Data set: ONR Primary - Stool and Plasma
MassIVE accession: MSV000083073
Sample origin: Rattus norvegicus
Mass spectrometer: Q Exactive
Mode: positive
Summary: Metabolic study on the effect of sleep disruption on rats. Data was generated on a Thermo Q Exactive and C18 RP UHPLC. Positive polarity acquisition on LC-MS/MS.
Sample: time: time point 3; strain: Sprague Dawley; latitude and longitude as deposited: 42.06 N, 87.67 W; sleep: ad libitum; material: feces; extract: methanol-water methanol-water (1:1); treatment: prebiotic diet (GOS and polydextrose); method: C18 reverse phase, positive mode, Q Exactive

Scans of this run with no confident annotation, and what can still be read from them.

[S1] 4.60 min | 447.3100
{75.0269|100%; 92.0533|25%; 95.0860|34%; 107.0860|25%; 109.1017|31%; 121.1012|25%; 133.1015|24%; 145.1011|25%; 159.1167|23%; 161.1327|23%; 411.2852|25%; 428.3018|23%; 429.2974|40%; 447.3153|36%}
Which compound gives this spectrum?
Tentative composition C27H43O5+. Confidence 0.78.
Annotated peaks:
95.0860 = C7H11+
107.0860 = C8H11+
109.1017 = C8H13+
133.1015 = C10H13+
145.1011 = C11H13+
159.1167 = C12H15+
161.1327 = C12H17+
447.3153 = C27H43O5+ (precursor)

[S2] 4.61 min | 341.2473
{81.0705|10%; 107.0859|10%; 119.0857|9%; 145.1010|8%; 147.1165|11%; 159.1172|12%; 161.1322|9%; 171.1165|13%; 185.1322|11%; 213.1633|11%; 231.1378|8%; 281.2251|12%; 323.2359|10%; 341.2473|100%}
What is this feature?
C23H33O2+; most likely C23H36O4 as [M+H-2H2O]+. No structure assigned. Class: Steroids and steroid derivatives. Confidence 0.84.
Annotated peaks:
81.0705 = C6H9+
107.0859 = C8H11+
119.0857 = C9H11+
145.1010 = C11H13+ (C12H20O2 lost)
147.1165 = C11H15+ (C12H18O2 lost)
159.1172 = C12H15+ (C11H18O2 lost)
161.1322 = C12H17+ (C11H16O2 lost)
171.1165 = C13H15+ (C10H18O2 lost)
185.1322 = C14H17+ (C9H16O2 lost)
213.1633 = C16H21+ (C7H12O2 lost)
231.1378 = C15H19O2+ (C8H14 lost)
341.2473 = C23H33O2+ (precursor)
Structure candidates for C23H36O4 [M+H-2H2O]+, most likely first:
0.08 CC(CC(=O)O)C1CCC2C3C=CC4CC(O)CCC4(C)C3CC(O)C12C
0.03 CC(CC(=O)O)C1C=CC2C3C(O)CC4CC(O)CCC4(C)C3CCC12C (in silico)
0.89 other

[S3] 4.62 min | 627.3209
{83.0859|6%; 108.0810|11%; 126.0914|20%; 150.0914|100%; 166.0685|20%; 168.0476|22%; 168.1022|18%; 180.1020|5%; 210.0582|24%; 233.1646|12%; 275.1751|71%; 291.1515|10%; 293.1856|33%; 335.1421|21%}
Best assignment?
Tentative composition C33H47N4O6S+. Confidence 0.81.
Annotated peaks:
83.0859 = C6H11+
108.0810 = C7H10N+
126.0914 = C7H12NO+
150.0914 = C9H12NO+
166.0685 = C9H12NS+
168.0476 = C8H10NOS+
168.1022 = C9H14NO2+
180.1020 = C10H14NO2+
210.0582 = C10H12NO2S+
233.1646 = C14H21N2O+
275.1751 = C16H23N2O2+
293.1856 = C16H25N2O3+

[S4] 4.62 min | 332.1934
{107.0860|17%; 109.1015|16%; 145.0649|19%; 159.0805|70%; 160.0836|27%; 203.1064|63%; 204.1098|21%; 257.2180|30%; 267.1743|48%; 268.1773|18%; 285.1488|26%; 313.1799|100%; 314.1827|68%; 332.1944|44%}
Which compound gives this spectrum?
Likely 15-Hydroxy-7-oxodehydroabietic acid, CC(C)(O)c1ccc2c(c1)C(=O)CC1C(C)(C(=O)O)CCCC21C or a close isomer (C20H26O4, [M+H]+). What was isolated is the M+1 isotope of that ion. Confidence 0.70.

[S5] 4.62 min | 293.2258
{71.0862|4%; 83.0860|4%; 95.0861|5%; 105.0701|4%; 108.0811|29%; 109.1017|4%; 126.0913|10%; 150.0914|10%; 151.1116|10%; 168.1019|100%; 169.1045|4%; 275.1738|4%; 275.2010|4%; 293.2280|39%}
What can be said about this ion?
No annotation.

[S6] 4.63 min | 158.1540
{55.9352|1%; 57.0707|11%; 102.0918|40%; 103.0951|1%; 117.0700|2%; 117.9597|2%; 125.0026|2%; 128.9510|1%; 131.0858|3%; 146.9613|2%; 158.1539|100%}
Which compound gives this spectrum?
C9H20NO+; most likely C9H19NO as [M+H]+. No structure assigned. This scan alone may not settle the call. Confidence 0.79.
Annotated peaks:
57.0707 = C4H9+ (C5H11NO lost)
102.0918 = C5H12NO+ (C4H8 lost)
158.1539 = C9H20NO+ (precursor)

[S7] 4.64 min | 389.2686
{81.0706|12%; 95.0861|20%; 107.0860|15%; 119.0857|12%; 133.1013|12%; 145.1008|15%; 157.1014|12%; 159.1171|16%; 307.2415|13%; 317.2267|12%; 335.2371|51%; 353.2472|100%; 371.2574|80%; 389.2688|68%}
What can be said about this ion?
Likely CC(CCC(=O)O)C1CCC2C3C(O)C(O)C4CC(O)CCC4(C)C3CC(O)C12C or a close isomer (C24H40O6, [M+H-2H2O]+). Class: Steroids and steroid derivatives. Confidence 0.82.
Annotated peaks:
81.0706 = C6H9+
95.0861 = C7H11+
107.0860 = C8H11+
119.0857 = C9H11+
133.1013 = C10H13+
145.1008 = C11H13+
157.1014 = C12H13+
159.1171 = C12H15+
307.2415 = C23H31+ (CH6O4 lost)
317.2267 = C24H29+ (H8O4 lost)
335.2371 = C24H31O+ (3 H2O lost)
353.2472 = C24H33O2+ (2 H2O lost)
389.2688 = C24H37O4+ (precursor)
Structure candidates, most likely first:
0.11 3beta,7alpha,12alpha-Trihydroxychol-5-en-24-oic Acid, CC(CCC(=O)O)C1CCC2C3C(O)C=C4CC(O)CCC4(C)C3CC(O)C12C as [M+H-H2O]+
0.05 CC(CCC(=O)O)C1CCC2C3C(O)C(O)C4CC(O)CCC4(C)C3CC(O)C12C as [M+H-2H2O]+
0.04 CC(CCC(=O)O)C1CCC2C3C(=O)C(O)C4CC(O)CCC4(C)C3CCC12C as [M+H-H2O]+
0.80 other

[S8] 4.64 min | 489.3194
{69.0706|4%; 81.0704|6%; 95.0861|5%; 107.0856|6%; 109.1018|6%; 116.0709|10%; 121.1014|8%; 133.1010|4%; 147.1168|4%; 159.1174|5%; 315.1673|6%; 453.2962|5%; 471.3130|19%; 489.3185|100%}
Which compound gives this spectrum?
C27H46NaO6+; most likely C27H46O6 as [M+Na]+. No structure assigned. Class: Steroids and steroid derivatives. This scan alone may not settle the call. Confidence 0.92.
Annotated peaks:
69.0706 = C5H9+
81.0704 = C6H9+
95.0861 = C7H11+
107.0856 = C8H11+
109.1018 = C8H13+
133.1010 = C10H13+
147.1168 = C11H15+
159.1174 = C12H15+
489.3185 = C27H46NaO6+ (precursor)

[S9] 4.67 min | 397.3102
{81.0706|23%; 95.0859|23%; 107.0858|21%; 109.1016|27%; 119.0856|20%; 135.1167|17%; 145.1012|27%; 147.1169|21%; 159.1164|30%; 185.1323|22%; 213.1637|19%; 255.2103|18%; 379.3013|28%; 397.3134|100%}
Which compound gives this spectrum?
Losses from the precursor: H2O to 379.3013. By mass alone: 147.1169 C11H15+, 145.1012 C11H13+, 135.1167 C10H15+, 119.0856 C9H11+, 109.1016 C8H13+, 107.0858 C8H11+, 95.0859 C7H11+.

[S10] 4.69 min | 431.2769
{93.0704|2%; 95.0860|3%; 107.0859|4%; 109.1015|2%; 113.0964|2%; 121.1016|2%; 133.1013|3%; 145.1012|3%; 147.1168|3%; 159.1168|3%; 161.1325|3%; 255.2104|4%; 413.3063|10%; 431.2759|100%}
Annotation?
C24H40NaO5+; most likely C24H40O5 as [M+Na]+. No structure assigned. Class: Steroids and steroid derivatives. Confidence 0.85.
Annotated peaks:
93.0704 = C7H9+
95.0860 = C7H11+
107.0859 = C8H11+
109.1015 = C8H13+
113.0964 = C7H13O+
133.1013 = C10H13+
145.1012 = C11H13+
147.1168 = C11H15+
159.1168 = C12H15+
161.1325 = C12H17+
255.2104 = C19H27+ (C5H13NaO5 lost)
431.2759 = C24H40NaO5+ (precursor)
Structure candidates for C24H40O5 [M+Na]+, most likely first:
0.23 cholic acid, CC(CCC(=O)O)C1CCC2C3C(O)CC4CC(O)CCC4(C)C3CC(O)C12C
0.05 CC(C(=O)OCCO)C1CCC2C3C(O)CC4CC(O)CCC4(C)C3CCC12C
0.04 3alpha,11beta,12beta-Trihydroxy-5beta-cholan-24-oic Acid, CC(CCC(=O)O)C1CCC2C3CCC4CC(O)CCC4(C)C3C(O)C(O)C12C
0.04 6a,12a-Dihydroxylithocholic acid, CC(CCC(=O)O)C1CCC2C3CC(O)C4CC(O)CCC4(C)C3CC(O)C12C
0.03 1,3,12-Trihydroxycholan-24-oic acid, CC(CCC(=O)O)C1CCC2C3CCC4CC(O)CC(O)C4(C)C3CC(O)C12C
0.61 other

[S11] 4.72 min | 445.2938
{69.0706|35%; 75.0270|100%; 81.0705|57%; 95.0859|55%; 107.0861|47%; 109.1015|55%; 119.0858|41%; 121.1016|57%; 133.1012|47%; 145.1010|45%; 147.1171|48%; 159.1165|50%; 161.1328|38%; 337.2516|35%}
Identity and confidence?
By mass alone: 161.1328 C12H17+, 159.1165 C12H15+, 147.1171 C11H15+, 145.1010 C11H13+, 133.1012 C10H13+, 119.0858 C9H11+, 109.1015 C8H13+, 107.0861 C8H11+, 95.0859 C7H11+.

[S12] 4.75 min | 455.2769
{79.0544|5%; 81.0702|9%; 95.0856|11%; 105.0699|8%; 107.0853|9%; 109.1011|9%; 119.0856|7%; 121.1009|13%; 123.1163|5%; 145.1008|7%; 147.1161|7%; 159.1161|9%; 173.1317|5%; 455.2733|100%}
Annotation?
By mass alone: 119.0856 C9H11+, 109.1011 C8H13+, 107.0853 C8H11+, 105.0699 C8H9+, 95.0856 C7H11+, 81.0702 C6H9+, 79.0544 C6H7+.

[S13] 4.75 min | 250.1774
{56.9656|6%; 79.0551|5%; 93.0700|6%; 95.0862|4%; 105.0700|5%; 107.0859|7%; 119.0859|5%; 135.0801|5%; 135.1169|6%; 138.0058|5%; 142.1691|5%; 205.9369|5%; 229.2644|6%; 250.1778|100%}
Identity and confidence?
Tentatively 13-aminotridec-8-enoic acid, NCCCCC=CCCCCCCC(=O)O or a related isomer (C13H25NO2, [M+Na]+). This ion alone may not settle the call. Confidence 0.59.
Annotated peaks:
79.0551 = C6H7+ (C7H18NNaO2 lost)
93.0700 = C7H9+ (C6H16NNaO2 lost)
95.0862 = C7H11+ (C6H14NNaO2 lost)
105.0700 = C8H9+ (C5H16NNaO2 lost)
107.0859 = C8H11+ (C5H14NNaO2 lost)
119.0859 = C9H11+ (C4H14NNaO2 lost)
135.0801 = C9H11O+ (C4H14NNaO lost)
135.1169 = C10H15+ (C3H10NNaO2 lost)
250.1778 = C13H25NNaO2+ (precursor)

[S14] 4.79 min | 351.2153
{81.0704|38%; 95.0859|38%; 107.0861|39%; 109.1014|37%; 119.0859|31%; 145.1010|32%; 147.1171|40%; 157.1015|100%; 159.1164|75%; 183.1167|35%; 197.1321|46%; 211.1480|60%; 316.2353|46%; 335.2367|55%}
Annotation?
Tentative composition C20H31O5+. Confidence 0.64.
Annotated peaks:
81.0704 = C6H9+
95.0859 = C7H11+
107.0861 = C8H11+
109.1014 = C8H13+
119.0859 = C9H11+
145.1010 = C11H13+
147.1171 = C11H15+
157.1015 = C12H13+ (C8H18O5 lost)
159.1164 = C12H15+ (C8H16O5 lost)
183.1167 = C14H15+ (C6H16O5 lost)

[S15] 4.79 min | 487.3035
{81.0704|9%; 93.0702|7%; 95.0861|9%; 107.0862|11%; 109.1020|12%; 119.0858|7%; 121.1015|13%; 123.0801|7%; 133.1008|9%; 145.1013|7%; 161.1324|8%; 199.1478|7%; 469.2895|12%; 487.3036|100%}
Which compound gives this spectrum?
C27H44NaO6+; most likely C27H44O6 as [M+Na]+. No structure assigned. This scan alone may not settle the call. Confidence 0.86.
Annotated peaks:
81.0704 = C6H9+
93.0702 = C7H9+
95.0861 = C7H11+
107.0862 = C8H11+
109.1020 = C8H13+
119.0858 = C9H11+
123.0801 = C8H11O+
133.1008 = C10H13+
145.1013 = C11H13+
161.1324 = C12H17+
199.1478 = C15H19+
487.3036 = C27H44NaO6+ (precursor)

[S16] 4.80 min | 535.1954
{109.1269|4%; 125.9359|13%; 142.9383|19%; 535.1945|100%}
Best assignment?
Tentative composition C30H31O9+. This ion alone may not settle the call.

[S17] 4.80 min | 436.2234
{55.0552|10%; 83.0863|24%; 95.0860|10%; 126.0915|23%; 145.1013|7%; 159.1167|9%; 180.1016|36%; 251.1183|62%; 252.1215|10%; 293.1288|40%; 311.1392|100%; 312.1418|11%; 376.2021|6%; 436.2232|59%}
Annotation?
By mass alone: 159.1167 C12H15+, 145.1013 C11H13+, 126.0915 C7H12NO+, 95.0860 C7H11+. Formula candidates: C25H30N3O4+, score 0.09.

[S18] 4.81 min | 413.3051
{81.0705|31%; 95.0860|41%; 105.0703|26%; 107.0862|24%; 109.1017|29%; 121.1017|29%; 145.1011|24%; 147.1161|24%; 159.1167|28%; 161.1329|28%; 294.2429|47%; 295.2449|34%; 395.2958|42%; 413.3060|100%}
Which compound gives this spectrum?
Composition C27H41O3+; not identified further. Class: Steroids and steroid derivatives. Confidence 1.00.
Annotated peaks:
81.0705 = C6H9+
95.0860 = C7H11+
105.0703 = C8H9+
107.0862 = C8H11+
109.1017 = C8H13+
145.1011 = C11H13+
147.1161 = C11H15+
159.1167 = C12H15+
161.1329 = C12H17+
395.2958 = C27H39O2+ (H2O lost)
413.3060 = C27H41O3+ (precursor)
Structure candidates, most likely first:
0.06 Calcipotriol, C=C1C(=CC=C2CCCC3(C)C2CCC3C(C)C=CC(O)C2CC2)CC(O)CC1O as [M+H]+
0.05 CC(CCC(O)C(C)C(=O)O)C1CCC2C3C(O)C=C4CC(O)CCC4(C)C3CCC12C as [M+H-2H2O]+
0.04 CC(CCCC(C)(O)C(=O)O)C1CCC2C3C(O)C=C4CC(O)CCC4(C)C3CCC12C as [M+H-2H2O]+
0.03 CC(CCC(O)(O)C(C)C(=O)O)C1CCC2C3CC=C4CC(O)CCC4(C)C3CCC12C as [M+H-2H2O]+
0.82 other

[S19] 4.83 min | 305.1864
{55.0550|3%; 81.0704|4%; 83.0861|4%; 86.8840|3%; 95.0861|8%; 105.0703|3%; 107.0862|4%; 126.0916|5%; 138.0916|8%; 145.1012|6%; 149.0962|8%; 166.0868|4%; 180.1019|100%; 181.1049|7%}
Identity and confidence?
Tentative composition C17H25N2O3+. This scan alone may not settle the call. Confidence 0.69.
Annotated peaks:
95.0861 = C7H11+
126.0916 = C7H12NO+ (C10H13NO2 lost)
138.0916 = C8H12NO+ (C9H13NO2 lost)
145.1012 = C11H13+ (C6H12N2O3 lost)
149.0962 = C10H13O+ (C7H12N2O2 lost)
180.1019 = C10H14NO2+ (C7H11NO lost)

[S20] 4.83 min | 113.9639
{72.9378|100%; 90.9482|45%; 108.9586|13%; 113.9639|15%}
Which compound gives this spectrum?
Likely iron adduct ion: FeC2H4NO+. Confidence 0.97.

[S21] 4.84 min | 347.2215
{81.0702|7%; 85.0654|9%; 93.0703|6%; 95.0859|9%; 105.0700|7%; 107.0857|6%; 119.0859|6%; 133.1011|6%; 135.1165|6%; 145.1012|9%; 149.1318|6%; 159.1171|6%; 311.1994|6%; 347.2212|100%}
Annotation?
C21H31O4+; most likely C21H30O4 as [M+H]+. No structure assigned. Confidence 0.85.
Annotated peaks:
81.0702 = C6H9+
85.0654 = C5H9O+
93.0703 = C7H9+
95.0859 = C7H11+
105.0700 = C8H9+
107.0857 = C8H11+
119.0859 = C9H11+
133.1011 = C10H13+
135.1165 = C10H15+
145.1012 = C11H13+
149.1318 = C11H17+ (C10H14O4 lost)
159.1171 = C12H15+ (C9H16O4 lost)
347.2212 = C21H31O4+ (precursor)
Structure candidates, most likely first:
0.07 CC(=O)C1CCC2C3=CC(=O)C4CC(O)C(O)CC4(C)C3CCC12C as [M+H]+
0.04 CC(=O)C1CCC2C3CCC4=CC(=O)C(O)C(O)C4(C)C3CCC12C as [M+H]+
0.04 Tetrahydrocortisone, CC12CCC(O)CC1CCC1C2C(=O)CC2(C)C1CCC2(O)C(=O)CO as [M+H-H2O]+
0.03 CC12CC(=O)C3C(CCC4CC(O)CCC43C)C1CC=C2CC(=O)O as [M+H]+
0.82 other

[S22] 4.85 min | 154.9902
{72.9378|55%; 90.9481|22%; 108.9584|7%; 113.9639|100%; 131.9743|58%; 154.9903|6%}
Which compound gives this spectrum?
Reads as inorganic or metal-containing ion. Confidence 0.80.

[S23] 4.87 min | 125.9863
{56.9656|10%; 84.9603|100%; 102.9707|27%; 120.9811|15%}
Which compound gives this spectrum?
Likely calcium adduct ion: CaC3H4NO2+. Confidence 0.65.

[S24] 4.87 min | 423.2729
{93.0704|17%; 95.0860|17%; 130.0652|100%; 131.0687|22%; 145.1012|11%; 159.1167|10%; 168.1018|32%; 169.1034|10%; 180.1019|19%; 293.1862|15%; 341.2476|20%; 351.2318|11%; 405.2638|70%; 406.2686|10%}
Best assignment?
Composition C24H39O6+; not identified further. This scan alone may not settle the call. Some main peaks are unassigned, so the spectrum may be mixed.

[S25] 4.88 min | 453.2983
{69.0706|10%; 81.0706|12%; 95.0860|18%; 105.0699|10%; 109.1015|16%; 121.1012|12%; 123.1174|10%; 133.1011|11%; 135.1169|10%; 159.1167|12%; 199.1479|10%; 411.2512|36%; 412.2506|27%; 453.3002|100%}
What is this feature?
Losses from the precursor: C3H6 to 411.2512. By mass alone: 159.1167 C12H15+, 135.1169 C10H15+, 133.1011 C10H13+, 123.1174 C9H15+, 109.1015 C8H13+, 105.0699 C8H9+, 95.0860 C7H11+.

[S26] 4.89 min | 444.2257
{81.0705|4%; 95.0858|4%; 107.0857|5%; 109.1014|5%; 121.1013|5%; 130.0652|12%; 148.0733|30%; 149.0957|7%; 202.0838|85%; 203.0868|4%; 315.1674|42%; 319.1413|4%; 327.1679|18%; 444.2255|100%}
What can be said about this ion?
Tentative composition C25H31N3NaO3+. Confidence 0.89.
Annotated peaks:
81.0705 = C6H9+
95.0858 = C7H11+
107.0857 = C8H11+
109.1014 = C8H13+
130.0652 = C9H8N+
148.0733 = C7H11NNaO+
149.0957 = C10H13O+
202.0838 = C10H13NNaO2+
315.1674 = C16H24N2NaO3+ (C9H7N lost)
319.1413 = C18H20N2NaO2+ (C7H11NO lost)
327.1679 = C17H24N2NaO3+ (C8H7N lost)
444.2255 = C25H31N3NaO3+ (precursor)

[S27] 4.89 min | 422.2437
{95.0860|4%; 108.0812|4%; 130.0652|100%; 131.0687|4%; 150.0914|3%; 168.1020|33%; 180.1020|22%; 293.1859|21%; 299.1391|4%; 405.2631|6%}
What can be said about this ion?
C25H32N3O3+; most likely C25H31N3O3 as [M+H]+. No structure assigned. Confidence 0.88.
Annotated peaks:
130.0652 = C9H8N+
168.1020 = C9H14NO2+
180.1020 = C10H14NO2+
293.1859 = C16H25N2O3+ (C9H7N lost)
299.1391 = C17H19N2O3+ (C8H13N lost)

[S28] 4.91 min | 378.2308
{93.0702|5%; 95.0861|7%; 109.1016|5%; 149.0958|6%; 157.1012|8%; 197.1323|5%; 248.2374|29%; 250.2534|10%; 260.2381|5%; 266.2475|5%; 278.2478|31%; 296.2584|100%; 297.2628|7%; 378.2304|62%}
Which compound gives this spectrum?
Formula candidates: C18H36NO5S+, score 0.55. Top candidate: [M+H]+ of C18H35NO5S. Under C18H36NO5S+: peaks explained: 296.2584 C18H34NO2+, 278.2478 C18H32NO+, 266.2475 C17H32NO+, 250.2534 C17H32N+, 248.2374 C17H30N+, 197.1323 C15H17+, 157.1012 C12H13+, 149.0958 C10H13O+, 109.1016 C8H13+, 95.0861 C7H11+, 93.0702 C7H9+.

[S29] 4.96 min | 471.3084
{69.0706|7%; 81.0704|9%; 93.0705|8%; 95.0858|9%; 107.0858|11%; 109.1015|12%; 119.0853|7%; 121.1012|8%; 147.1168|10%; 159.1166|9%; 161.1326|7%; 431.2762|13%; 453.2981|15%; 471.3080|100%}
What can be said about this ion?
C27H44NaO5+; most likely C27H44O5 as [M+Na]+. No structure assigned. This scan alone may not settle the call. Confidence 0.92.
Annotated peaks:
69.0706 = C5H9+
81.0704 = C6H9+
93.0705 = C7H9+
95.0858 = C7H11+
107.0858 = C8H11+
109.1015 = C8H13+
119.0853 = C9H11+
147.1168 = C11H15+
159.1166 = C12H15+
161.1326 = C12H17+
431.2762 = C24H40NaO5+ (C3H4 lost)
453.2981 = C27H42NaO4+ (H2O lost)
471.3080 = C27H44NaO5+ (precursor)
